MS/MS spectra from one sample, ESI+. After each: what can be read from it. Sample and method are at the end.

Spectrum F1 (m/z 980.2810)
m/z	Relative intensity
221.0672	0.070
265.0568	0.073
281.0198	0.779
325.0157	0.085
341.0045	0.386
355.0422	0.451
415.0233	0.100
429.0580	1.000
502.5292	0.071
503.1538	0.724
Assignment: Reads as siloxane background ion. This scan alone may not settle the call. Estimated probability 0.93. RT 24.9 min.

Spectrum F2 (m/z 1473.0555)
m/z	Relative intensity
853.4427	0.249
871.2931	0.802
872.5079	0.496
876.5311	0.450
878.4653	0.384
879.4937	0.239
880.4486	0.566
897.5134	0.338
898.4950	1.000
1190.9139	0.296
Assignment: Ion formula probably C81H152NO17P2+. Some main peaks are unassigned, so the spectrum may be mixed. RT 25.6 min.

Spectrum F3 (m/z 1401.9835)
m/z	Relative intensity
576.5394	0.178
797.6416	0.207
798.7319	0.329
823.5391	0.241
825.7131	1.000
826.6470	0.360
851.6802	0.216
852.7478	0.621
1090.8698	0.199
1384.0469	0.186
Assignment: Ion formula probably C77H143O17P2+. This ion alone may not settle the call. Some main peaks are unassigned, so the spectrum may be mixed. RT 25.1 min.

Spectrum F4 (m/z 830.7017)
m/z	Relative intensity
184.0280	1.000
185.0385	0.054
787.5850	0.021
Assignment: Ion formula probably C48H97NO7P+. This scan alone may not settle the call. RT 25.0 min.

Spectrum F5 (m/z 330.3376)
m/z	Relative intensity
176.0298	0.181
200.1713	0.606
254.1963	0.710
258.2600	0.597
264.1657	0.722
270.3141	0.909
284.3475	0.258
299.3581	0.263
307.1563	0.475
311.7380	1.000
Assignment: Ion formula probably C20H44NO2+. Some main peaks are unassigned, so the spectrum may be mixed. RT 25.1 min.

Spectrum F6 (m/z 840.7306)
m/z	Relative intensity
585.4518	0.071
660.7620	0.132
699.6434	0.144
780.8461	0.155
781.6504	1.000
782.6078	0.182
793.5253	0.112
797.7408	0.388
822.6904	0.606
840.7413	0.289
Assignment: Ion formula probably C50H98NO8+. This scan alone may not settle the call. RT 25.4 min.

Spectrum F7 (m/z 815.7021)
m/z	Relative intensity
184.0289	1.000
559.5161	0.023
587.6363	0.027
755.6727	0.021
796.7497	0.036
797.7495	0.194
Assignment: Ion formula probably C47H96N2O6P+. This scan alone may not settle the call. Estimated probability 0.85. RT 24.8 min.
Fragment ions: 184.0289: C8H9O3P+•

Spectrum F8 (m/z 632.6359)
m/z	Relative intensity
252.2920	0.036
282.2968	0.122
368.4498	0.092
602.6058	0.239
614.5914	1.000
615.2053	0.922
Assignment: Composition C42H82NO2+; not identified further. This scan alone may not settle the call. Some main peaks are unassigned, so the spectrum may be mixed. RT 25.5 min.

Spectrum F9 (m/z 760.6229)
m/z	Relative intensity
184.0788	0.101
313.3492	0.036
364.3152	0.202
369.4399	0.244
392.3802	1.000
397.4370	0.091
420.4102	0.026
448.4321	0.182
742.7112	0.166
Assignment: Ion formula probably C43H87NO7P+. Some main peaks are unassigned, so the spectrum may be mixed. RT 25.0 min.

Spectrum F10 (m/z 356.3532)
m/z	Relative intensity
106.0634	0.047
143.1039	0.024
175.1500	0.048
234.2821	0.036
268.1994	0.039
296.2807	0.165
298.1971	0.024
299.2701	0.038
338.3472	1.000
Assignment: Ion formula probably C22H46NO2+. RT 24.9 min.

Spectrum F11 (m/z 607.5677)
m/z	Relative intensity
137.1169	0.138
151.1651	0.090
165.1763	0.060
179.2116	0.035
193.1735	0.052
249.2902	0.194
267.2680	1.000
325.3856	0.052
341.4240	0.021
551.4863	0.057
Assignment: Composition C39H75O4+; not identified further. This scan alone may not settle the call. RT 25.2 min.

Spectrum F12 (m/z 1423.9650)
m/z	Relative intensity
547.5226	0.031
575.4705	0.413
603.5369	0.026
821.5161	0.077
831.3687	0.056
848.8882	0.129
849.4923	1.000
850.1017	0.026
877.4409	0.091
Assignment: Ion formula probably C77H142NaO17P2+. This scan alone may not settle the call. Some main peaks are unassigned, so the spectrum may be mixed. RT 25.1 min.

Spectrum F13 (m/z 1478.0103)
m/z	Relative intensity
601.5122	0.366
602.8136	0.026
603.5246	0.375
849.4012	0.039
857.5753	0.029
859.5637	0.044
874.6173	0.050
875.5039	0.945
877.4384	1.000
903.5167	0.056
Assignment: Ion formula probably C81H148NaO17P2+. This scan alone may not settle the call. Some main peaks are unassigned, so the spectrum may be mixed. RT 25.6 min.

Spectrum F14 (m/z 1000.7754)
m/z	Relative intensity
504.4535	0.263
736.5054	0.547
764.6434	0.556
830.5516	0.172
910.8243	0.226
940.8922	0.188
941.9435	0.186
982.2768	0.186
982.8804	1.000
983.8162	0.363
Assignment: Ion formula probably C60H107NO8P+. This scan alone may not settle the call. RT 25.0 min.

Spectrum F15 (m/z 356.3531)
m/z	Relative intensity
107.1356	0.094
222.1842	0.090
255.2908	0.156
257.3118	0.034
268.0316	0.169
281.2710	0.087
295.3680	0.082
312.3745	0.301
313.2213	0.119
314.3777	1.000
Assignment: Composition C22H46NO2+; not identified further. Some main peaks are unassigned, so the spectrum may be mixed. RT 25.6 min.

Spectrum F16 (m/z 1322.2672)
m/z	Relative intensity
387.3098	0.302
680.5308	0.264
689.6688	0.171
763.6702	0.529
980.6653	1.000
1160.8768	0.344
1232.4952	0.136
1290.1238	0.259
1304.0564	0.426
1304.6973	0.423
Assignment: Ion formula probably C84H166N2NaO6+. This ion alone may not settle the call. RT 25.5 min.

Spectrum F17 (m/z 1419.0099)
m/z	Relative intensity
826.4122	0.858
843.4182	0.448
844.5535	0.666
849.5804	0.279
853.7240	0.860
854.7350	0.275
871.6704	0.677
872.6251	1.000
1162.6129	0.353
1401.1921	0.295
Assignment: Ion formula probably C77H146NO17P2+. Some main peaks are unassigned, so the spectrum may be mixed. RT 25.1 min.

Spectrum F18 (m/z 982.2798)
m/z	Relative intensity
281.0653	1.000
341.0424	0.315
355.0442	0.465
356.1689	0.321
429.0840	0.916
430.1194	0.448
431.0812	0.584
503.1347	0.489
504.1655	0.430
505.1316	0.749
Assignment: Reads as siloxane background ion. This scan alone may not settle the call. Estimated probability 0.93. RT 24.9 min.

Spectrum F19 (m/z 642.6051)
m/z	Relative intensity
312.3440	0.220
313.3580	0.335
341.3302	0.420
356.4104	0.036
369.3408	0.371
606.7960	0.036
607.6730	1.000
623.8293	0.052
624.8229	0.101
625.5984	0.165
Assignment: Ion formula probably C39H80NO5+. Some main peaks are unassigned, so the spectrum may be mixed. RT 25.2 min.

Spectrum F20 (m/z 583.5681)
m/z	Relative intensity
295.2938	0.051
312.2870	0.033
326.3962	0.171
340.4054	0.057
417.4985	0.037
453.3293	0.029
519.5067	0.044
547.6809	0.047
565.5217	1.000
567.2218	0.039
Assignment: Composition C37H75O4+; not identified further. This scan alone may not settle the call. Some main peaks are unassigned, so the spectrum may be mixed. RT 25.3 min.

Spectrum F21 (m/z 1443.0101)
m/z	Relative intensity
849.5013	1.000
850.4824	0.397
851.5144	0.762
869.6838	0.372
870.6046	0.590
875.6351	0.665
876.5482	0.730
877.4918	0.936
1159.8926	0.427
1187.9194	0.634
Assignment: Ion formula probably C79H146NO17P2+. Some main peaks are unassigned, so the spectrum may be mixed. RT 24.8 min.

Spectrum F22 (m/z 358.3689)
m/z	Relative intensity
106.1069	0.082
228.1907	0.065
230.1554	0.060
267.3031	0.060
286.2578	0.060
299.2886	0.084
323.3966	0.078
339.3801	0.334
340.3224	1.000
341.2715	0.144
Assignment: Ion formula probably C22H48NO2+. RT 24.9 min.

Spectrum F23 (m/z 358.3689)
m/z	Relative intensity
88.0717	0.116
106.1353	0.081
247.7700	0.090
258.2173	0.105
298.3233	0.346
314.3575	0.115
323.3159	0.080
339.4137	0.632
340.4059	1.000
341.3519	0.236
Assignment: Composition C22H48NO2+; not identified further. Some main peaks are unassigned, so the spectrum may be mixed. RT 25.5 min.

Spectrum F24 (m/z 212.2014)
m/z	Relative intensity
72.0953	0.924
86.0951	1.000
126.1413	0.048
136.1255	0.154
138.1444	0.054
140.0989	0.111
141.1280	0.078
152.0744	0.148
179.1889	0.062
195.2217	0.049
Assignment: Ion formula probably C13H26NO+. Some main peaks are unassigned, so the spectrum may be mixed. RT 25.0 min.

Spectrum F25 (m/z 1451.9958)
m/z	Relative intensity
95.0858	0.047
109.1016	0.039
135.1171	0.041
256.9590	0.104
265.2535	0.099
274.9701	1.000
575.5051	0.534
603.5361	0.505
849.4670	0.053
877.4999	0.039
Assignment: Ion C79H146NaO17P2+, likely [M+Na]+ of C79H146O17P2; structure open. Class: Glycerophospholipids. Estimated probability 0.79. RT 25.5 min.
Fragment ions: 95.0858: C7H11+; 135.1171: C10H15+; 256.9590: C3H8NaO8P2+; 265.2535: C18H33O+; 274.9701: C3H10NaO9P2+

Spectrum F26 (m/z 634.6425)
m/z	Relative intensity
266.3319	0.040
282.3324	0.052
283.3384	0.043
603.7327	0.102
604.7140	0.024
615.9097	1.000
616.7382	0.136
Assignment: Reads as inorganic or metal-containing ion. Estimated probability 0.80. RT 25.5 min.

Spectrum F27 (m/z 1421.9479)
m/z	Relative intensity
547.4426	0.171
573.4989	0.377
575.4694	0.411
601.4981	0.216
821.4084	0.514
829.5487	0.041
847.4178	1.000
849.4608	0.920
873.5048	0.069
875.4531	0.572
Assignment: Ion formula probably C77H140NaO17P2+. This ion alone may not settle the call. Some main peaks are unassigned, so the spectrum may be mixed. RT 24.8 min.

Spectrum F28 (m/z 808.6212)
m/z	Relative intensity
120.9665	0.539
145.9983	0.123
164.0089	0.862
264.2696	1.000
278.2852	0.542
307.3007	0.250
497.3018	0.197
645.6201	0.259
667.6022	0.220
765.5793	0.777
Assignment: Ion formula probably C47H87NO7P+. This scan alone may not settle the call. Estimated probability 0.76. RT 25.0 min.
Fragment ions: 264.2696: C18H34N+; 278.2852: C19H36N+; 307.3007: C21H39O+; 645.6201: C43H81O3+; 667.6022: C45H79O3+; 765.5793: C45H82O7P+ loss of C2H5N

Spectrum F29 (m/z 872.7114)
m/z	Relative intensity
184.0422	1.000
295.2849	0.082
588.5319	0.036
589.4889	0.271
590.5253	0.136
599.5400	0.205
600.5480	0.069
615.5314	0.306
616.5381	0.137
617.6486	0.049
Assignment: Composition C50H99NO8P+; not identified further. This scan alone may not settle the call. RT 25.4 min.

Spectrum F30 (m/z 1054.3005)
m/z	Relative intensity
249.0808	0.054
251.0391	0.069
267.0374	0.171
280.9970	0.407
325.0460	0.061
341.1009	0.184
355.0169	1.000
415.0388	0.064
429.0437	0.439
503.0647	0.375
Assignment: Reads as siloxane background ion. This scan alone may not settle the call. Estimated probability 0.93. RT 25.3 min.

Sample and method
Organism: Homo sapiens
Mass spectrometer: LTQ Orbitrap Velos
Study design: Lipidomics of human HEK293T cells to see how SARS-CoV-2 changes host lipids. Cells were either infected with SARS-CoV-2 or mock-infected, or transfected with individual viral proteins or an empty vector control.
Material: cells
Time: 48 h
Strain: HEK293T
Treatment: viral protein NSP5 plasmid
Project: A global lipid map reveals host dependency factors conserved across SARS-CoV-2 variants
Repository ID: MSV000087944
